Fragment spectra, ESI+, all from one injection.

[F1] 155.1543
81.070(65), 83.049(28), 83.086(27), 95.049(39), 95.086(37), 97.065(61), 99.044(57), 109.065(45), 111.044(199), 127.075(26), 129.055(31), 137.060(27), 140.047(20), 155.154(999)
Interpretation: Tentative composition C9H19N2+. This ion alone may not settle the call. tR 71 s.

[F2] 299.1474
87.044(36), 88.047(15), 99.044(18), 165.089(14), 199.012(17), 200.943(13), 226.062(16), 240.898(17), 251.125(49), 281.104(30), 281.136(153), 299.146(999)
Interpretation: Tentative composition C13H24NaO6+. This scan alone may not settle the call. Estimated probability 0.88. tR 72 s.
Peaks: 299.146: precursor | 281.136: C13H22NaO5+ | 251.125: C12H20NaO4+ | 165.089: C8H14NaO2+ | 99.044: C5H7O2+ | 87.044: C4H7O2+

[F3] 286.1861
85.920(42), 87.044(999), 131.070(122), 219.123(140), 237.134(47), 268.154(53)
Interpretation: Ion C11H28NO7+, likely [M+NH4]+ of C11H24O7; structure open. Estimated probability 0.71. tR 75 s.
Chance of each structure for C11H24O7 [M+NH4]+: COC(O)COCCOCCOCCOCCO 0.15 | none of these 0.85
Peaks: 237.134: C10H21O6+ | 219.123: C10H19O5+ | 131.070: C6H11O3+ | 87.044: C4H7O2+

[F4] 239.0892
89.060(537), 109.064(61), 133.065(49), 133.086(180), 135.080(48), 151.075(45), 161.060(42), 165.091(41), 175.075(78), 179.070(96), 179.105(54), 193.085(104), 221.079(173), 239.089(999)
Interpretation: Ion C10H16NaO5+, likely [M+Na]+ of C10H16O5; structure open. Estimated probability 0.90. tR 76 s.
Peaks: 239.089: precursor | 221.079: C10H14NaO4+ | 179.070: C10H11O3+ | 165.091: C10H13O2+ | 161.060: C10H9O2+ | 151.075: C9H11O2+ | 135.080: C9H11O+ | 133.086: C6H13O3+ | 133.065: C9H9O+ | 109.064: C7H9O+ | 89.060: C4H9O2+

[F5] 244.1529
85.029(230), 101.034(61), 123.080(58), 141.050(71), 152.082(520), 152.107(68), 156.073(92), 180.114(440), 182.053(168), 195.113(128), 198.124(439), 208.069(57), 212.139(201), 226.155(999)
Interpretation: By mass alone: 152.107 C9H14NO+, 123.080 C8H11O+, 85.029 C4H5O2+. tR 78 s.

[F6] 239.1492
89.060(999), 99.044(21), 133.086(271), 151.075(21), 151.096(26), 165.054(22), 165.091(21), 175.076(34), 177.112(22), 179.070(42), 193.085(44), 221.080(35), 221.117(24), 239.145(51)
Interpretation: Likely pentaethylene glycol, OCCOCCOCCOCCOCCO (C10H22O6, [M+H]+). Likely class: Organooxygen compounds. Estimated probability 0.86. tR 78 s.
Chance of each structure for C10H22O6 [M+H]+: pentaethylene glycol, OCCOCCOCCOCCOCCO 0.86 | none of these 0.14
Peaks: 133.086: C6H13O3+ from *CCOCCOCCO | 89.060: C4H9O2+ from *CCOCCO

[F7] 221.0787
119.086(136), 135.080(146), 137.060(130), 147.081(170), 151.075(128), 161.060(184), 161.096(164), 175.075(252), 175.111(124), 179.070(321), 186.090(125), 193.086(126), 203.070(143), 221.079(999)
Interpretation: Ion C10H14NaO4+, likely [M+Na]+ of C10H14O4; structure open. Estimated probability 0.78. tR 79 s.
Peaks: 221.079: precursor | 179.070: C10H11O3+ | 161.060: C10H9O2+ | 151.075: C9H11O2+ | 147.081: C10H11O+ | 137.060: C8H9O2+ | 135.080: C9H11O+ | 119.086: C9H11+

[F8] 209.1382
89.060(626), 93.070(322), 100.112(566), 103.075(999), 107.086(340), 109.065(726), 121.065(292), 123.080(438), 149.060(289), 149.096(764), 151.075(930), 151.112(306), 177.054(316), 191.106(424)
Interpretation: [M+H]+ of C9H20O5; a weak lead is COCCOCCOCCOCCO or something close to it. tR 79 s.

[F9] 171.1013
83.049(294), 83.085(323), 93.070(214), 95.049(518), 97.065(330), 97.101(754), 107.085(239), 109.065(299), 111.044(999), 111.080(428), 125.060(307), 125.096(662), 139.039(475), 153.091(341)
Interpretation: Ion C9H15O3+, likely [M+H]+ of C9H14O3; structure open. This scan alone may not settle the call. Estimated probability 0.83. tR 83 s.
Peaks: 153.091: C9H13O2+ | 125.096: C8H13O+ | 125.060: C7H9O2+ | 111.080: C7H11O+ | 111.044: C6H7O2+ | 109.065: C7H9O+ | 107.085: C8H11+ | 97.101: C7H13+ | 97.065: C6H9O+ | 95.049: C6H7O+ | 93.070: C7H9+ | 83.085: C6H11+ | 83.049: C5H7O+

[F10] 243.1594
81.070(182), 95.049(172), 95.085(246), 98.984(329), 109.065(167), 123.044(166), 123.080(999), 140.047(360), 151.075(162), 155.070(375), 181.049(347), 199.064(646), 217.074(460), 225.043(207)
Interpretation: Tentative composition C13H23O4+. Estimated probability 0.60. tR 87 s.
Chance of each structure for C13H22O4 [M+H]+: diethyl 2-cyclohexylpropanedioate, CCOC(=O)C(C(=O)OCC)C1CCCCC1 0.14 | none of these 0.86
Peaks: 155.070: C8H11O3+ | 140.047: C7H8O3+• | 123.080: C8H11O+ | 123.044: C7H7O2+ | 109.065: C7H9O+ | 95.085: C7H11+ | 95.049: C6H7O+ | 81.070: C6H9+

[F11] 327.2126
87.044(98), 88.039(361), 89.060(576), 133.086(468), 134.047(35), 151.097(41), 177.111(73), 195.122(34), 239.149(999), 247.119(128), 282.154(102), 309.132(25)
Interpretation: Ion C13H31N2O7+, likely [M+NH4]+ of C13H27NO7; structure open. Estimated probability 0.81. tR 88 s.
Peaks: 282.154: C11H24NO7+ | 239.149: C10H23O6+ | 177.111: C8H17O4+ | 151.097: C6H15O4+ | 133.086: C6H13O3+ | 89.060: C4H9O2+ | 88.039: C3H6NO2+ | 87.044: C4H7O2+

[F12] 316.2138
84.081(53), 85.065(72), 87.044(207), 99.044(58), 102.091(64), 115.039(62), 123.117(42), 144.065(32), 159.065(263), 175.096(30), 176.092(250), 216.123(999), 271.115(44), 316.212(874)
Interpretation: By mass alone: 115.039 C5H7O3+, 102.091 C5H12NO+, 99.044 C5H7O2+, 87.044 C4H7O2+, 85.065 C5H9O+, 84.081 C5H10N+. tR 88 s.

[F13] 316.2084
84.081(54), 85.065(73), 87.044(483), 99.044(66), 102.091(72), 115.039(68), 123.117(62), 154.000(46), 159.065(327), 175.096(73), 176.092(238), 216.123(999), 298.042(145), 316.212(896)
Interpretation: By mass alone: 123.117 C9H15+, 115.039 C5H7O3+, 102.091 C5H12NO+, 99.044 C5H7O2+, 87.044 C4H7O2+, 85.065 C5H9O+, 84.081 C5H10N+. tR 91 s.

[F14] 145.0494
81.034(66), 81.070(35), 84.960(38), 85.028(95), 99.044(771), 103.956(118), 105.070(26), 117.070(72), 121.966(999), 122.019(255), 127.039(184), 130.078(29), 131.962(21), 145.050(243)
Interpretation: Composition C6H9O4+; not identified further. tR 92 s.

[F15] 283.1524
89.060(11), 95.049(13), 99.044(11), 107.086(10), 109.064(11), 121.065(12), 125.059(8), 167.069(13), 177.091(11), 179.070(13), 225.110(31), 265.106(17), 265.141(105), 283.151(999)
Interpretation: Tentative composition C13H24NaO5+. This scan alone may not settle the call. Estimated probability 0.83. tR 92 s.
Peaks: 283.151: precursor | 265.141: C13H22NaO4+ | 225.110: C10H18NaO4+ | 177.091: C11H13O2+ | 125.059: C7H9O2+ | 121.065: C8H9O+ | 109.064: C7H9O+ | 107.086: C8H11+ | 99.044: C5H7O2+ | 95.049: C6H7O+ | 89.060: C4H9O2+

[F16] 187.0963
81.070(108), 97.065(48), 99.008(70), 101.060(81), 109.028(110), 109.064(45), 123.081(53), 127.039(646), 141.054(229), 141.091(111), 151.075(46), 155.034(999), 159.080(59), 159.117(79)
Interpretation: Ion C9H15O4+, likely [M+H]+ of C9H14O4; structure open. Estimated probability 0.75. tR 93 s.
Peaks: 151.075: C9H11O2+ | 141.091: C8H13O2+ | 141.054: C7H9O3+ | 127.039: C6H7O3+ | 123.081: C8H11O+ | 109.064: C7H9O+ | 109.028: C6H5O2+ | 101.060: C5H9O2+ | 99.008: C4H3O3+ | 97.065: C6H9O+ | 81.070: C6H9+

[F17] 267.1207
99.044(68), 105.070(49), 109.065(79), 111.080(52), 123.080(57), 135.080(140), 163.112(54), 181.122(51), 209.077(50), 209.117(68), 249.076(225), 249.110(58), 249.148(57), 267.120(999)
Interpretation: Tentative composition C12H20NaO5+. This scan alone may not settle the call. Estimated probability 0.62. tR 94 s.
Peaks: 267.120: precursor | 249.110: C12H18NaO4+ | 209.117: C12H17O3+ | 181.122: C11H17O2+ | 163.112: C11H15O+ | 135.080: C9H11O+ | 123.080: C8H11O+ | 111.080: C7H11O+ | 109.065: C7H9O+ | 105.070: C8H9+ | 99.044: C5H7O2+

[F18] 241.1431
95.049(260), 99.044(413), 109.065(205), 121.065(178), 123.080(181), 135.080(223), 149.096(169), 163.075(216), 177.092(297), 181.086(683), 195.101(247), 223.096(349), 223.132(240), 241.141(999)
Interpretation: Neutral losses: H2O to 223.132, C2H6O to 195.101. By mass alone: 149.096 C10H13O+, 135.080 C9H11O+, 123.080 C8H11O+, 121.065 C8H9O+, 109.065 C7H9O+, 99.044 C5H7O2+, 95.049 C6H7O+. tR 96 s.

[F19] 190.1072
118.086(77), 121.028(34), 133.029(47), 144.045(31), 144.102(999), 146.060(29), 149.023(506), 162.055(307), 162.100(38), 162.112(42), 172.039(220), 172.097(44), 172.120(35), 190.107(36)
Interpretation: Composition C8H16NO4+; not identified further. tR 96 s.

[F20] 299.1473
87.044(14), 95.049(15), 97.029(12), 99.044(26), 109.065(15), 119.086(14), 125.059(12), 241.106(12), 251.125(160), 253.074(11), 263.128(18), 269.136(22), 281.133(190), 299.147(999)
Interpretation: Ion C13H24NaO6+, likely [M+Na]+ of C13H24O6; structure open. Estimated probability 0.93. tR 99 s.
Peaks: 299.147: precursor | 269.136: C12H22NaO5+ | 251.125: C12H20NaO4+ | 125.059: C7H9O2+ | 119.086: C9H11+ | 109.065: C7H9O+ | 99.044: C5H7O2+ | 97.029: C5H5O2+ | 95.049: C6H7O+ | 87.044: C4H7O2+

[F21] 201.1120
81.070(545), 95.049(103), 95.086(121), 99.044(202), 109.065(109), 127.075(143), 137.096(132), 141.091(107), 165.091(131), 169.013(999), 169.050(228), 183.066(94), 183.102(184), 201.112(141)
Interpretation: Composition C10H17O4+; not identified further. Estimated probability 0.99. tR 100 s.
Peaks: 201.112: precursor | 183.102: C10H15O3+ | 165.091: C10H13O2+ | 141.091: C8H13O2+ | 137.096: C9H13O+ | 127.075: C7H11O2+ | 109.065: C7H9O+ | 99.044: C5H7O2+ | 95.086: C7H11+ | 95.049: C6H7O+ | 81.070: C6H9+

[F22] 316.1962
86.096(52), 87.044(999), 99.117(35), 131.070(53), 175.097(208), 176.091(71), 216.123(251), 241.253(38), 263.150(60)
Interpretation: By mass alone: 87.044 C4H7O2+, 86.096 C5H12N+. tR 101 s.

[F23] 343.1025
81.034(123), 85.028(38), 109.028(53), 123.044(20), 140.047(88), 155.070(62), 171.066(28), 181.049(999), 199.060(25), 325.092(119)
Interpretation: [M+H-H2O]+ of C15H20O10; a weak lead is COc1cc(C(=O)OCC2OC(O)C(O)C(O)C2O)cc(OC)c1O or something close to it. Likely class: Tannins. Estimated probability 0.59. tR 102 s.
Chance of each structure for C15H20O10 [M+H-H2O]+: COc1cc(C(=O)OCC2OC(O)C(O)C(O)C2O)cc(OC)c1O 0.59 | Benzoic acid + 1O, 2MeO, O-Hex, COc1cc(C(=O)OC2OC(CO)C(O)C(O)C2O)cc(OC)c1O 0.05 | none of these 0.36
Peaks: 325.092: C15H17O8+ | 181.049: C9H9O4+ | 155.070: C8H11O3+ | 109.028: C6H5O2+ | 81.034: C5H5O+

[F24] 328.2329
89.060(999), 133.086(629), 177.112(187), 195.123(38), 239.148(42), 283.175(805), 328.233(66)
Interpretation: [M+NH4]+ of C14H30O7; best candidate, uncertain: CCOCCOCCOCCOCCOCCOCCO. Likely class: Organooxygen compounds. Estimated probability 0.63. tR 103 s.
Chance of each structure for C14H30O7 [M+NH4]+: CCOCCOCCOCCOCCOCCOCCO 0.63 | none of these 0.37
Peaks: 328.233: precursor | 283.175: C12H27O7+ | 239.148: C10H23O6+ | 177.112: C8H17O4+ | 133.086: C6H13O3+ | 89.060: C4H9O2+

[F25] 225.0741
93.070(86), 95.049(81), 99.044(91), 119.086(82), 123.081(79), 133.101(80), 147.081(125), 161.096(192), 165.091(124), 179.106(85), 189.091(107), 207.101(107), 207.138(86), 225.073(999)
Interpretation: Tentative composition C9H14NaO5+. Estimated probability 0.54. tR 107 s.
Peaks: 225.073: precursor | 123.081: C8H11O+ | 99.044: C5H7O2+ | 95.049: C6H7O+ | 93.070: C7H9+

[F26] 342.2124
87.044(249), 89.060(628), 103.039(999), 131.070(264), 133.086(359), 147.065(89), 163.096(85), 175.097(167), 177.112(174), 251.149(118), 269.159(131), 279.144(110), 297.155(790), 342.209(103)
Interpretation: [M+NH4]+ of C14H28O8; a weak lead is CCOC(=O)COCCOCCOCCOCCOCCO or something close to it. Estimated probability 0.51. tR 112 s.
Chance of each structure for C14H28O8 [M+NH4]+: CCOC(=O)COCCOCCOCCOCCOCCO 0.42 | none of these 0.58
Peaks: 342.209: precursor | 297.155: C12H25O8+ | 279.144: C12H23O7+ | 269.159: C11H25O7+ | 251.149: C11H23O6+ | 177.112: C8H17O4+ | 163.096: C7H15O4+ | 147.065: C6H11O4+ | 133.086: C6H13O3+ | 131.070: C6H11O3+ | 103.039: C4H7O3+ | 89.060: C4H9O2+ | 87.044: C4H7O2+

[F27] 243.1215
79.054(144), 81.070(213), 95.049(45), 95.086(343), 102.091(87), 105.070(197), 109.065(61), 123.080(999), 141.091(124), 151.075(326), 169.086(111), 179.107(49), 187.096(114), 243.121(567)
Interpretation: By mass alone: 141.091 C8H13O2+, 123.080 C8H11O+, 109.065 C7H9O+, 105.070 C8H9+, 102.091 C5H12NO+, 95.086 C7H11+, 81.070 C6H9+, 79.054 C6H7+. tR 114 s.

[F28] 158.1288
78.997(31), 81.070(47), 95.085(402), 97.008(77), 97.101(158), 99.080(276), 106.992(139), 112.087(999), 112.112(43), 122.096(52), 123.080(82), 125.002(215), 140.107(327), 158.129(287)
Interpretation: Tentative composition C7H16N3O+. Estimated probability 0.51. tR 114 s.
Peaks: 158.129: precursor | 112.087: C5H10N3+ | 99.080: C6H11O+ | 81.070: C6H9+

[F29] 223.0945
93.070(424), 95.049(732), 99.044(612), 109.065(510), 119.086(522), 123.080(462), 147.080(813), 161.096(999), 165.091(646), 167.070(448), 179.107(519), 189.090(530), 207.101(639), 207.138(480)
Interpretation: Ion C10H16NaO4+, likely [M+Na]+ of C10H16O4; structure open. Estimated probability 0.84. tR 114 s.
Peaks: 167.070: C9H11O3+ | 165.091: C10H13O2+ | 147.080: C10H11O+ | 123.080: C8H11O+ | 119.086: C9H11+ | 109.065: C7H9O+ | 99.044: C5H7O2+ | 95.049: C6H7O+ | 93.070: C7H9+

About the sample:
Organism listed for the study: Homo sapiens
Instrument: Q Exactive
Study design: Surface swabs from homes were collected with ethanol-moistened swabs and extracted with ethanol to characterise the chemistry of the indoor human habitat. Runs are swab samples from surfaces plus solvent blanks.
Setting: house
Material: surface swab
Extract: ethanol
Title: Homechem LCMS data
